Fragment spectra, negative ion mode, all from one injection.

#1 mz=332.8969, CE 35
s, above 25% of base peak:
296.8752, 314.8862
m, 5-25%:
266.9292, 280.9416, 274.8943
Likely inorganic or metal-containing ion. Confidence 0.80. RT = 1067 s

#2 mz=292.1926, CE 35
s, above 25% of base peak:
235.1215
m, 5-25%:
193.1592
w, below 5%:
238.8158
C17H26NO3-; most likely C17H27NO3 as [M-H]-. No structure assigned. Confidence 0.71. RT = 1383 s

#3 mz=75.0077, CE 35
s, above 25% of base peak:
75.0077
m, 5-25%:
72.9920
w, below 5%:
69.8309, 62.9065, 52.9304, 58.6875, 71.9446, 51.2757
Likely inorganic or metal-containing ion. Confidence 0.65. RT = 1103 s

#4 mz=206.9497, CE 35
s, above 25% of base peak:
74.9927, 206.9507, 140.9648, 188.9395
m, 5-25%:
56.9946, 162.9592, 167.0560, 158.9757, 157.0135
Precursor loses H2O to 188.9395, CO2 to 162.9592. RT = 1139 s

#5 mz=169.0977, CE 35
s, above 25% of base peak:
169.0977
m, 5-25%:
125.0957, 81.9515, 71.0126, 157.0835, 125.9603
Ion formula probably C8H13N2O2-. The call may need more than this one scan. RT = 1034 s

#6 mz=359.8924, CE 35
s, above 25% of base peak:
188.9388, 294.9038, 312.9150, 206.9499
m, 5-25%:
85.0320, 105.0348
Likely inorganic or metal-containing ion. Confidence 0.80. RT = 952 s

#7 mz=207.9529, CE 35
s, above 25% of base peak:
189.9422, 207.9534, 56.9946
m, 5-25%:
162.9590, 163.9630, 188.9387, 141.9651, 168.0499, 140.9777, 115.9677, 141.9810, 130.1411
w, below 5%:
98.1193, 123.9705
Likely inorganic or metal-containing ion. Confidence 0.80. RT = 955 s

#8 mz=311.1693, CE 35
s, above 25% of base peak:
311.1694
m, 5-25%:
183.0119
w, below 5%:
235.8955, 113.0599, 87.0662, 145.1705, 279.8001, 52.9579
Ion formula probably C17H27O3S-. RT = 1677 s

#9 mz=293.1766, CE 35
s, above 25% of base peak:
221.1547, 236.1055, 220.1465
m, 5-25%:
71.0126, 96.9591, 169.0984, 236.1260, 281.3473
Composition C17H25O4-; not identified further. This scan alone may not settle the call. RT = 1628 s

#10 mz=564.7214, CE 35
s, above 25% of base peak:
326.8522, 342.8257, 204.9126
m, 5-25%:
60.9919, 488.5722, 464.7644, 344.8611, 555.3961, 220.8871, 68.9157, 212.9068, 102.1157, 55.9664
Likely inorganic or metal-containing ion. Confidence 0.80. RT = 1012 s

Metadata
Sample origin: Mus musculus
Mass spectrometer: Thermo Q Exactive Orbitrap
Preparation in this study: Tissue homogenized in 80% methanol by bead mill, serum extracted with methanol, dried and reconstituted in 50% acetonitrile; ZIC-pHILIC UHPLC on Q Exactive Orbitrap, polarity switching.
Genotype: Akita diabetic dam
Treatment: 13C-glucose infusion of dam for 3 hours
Time: embryonic day 10
Material: fetal heart
Health: diabetic pregnancy (hyperglycemic)
Study: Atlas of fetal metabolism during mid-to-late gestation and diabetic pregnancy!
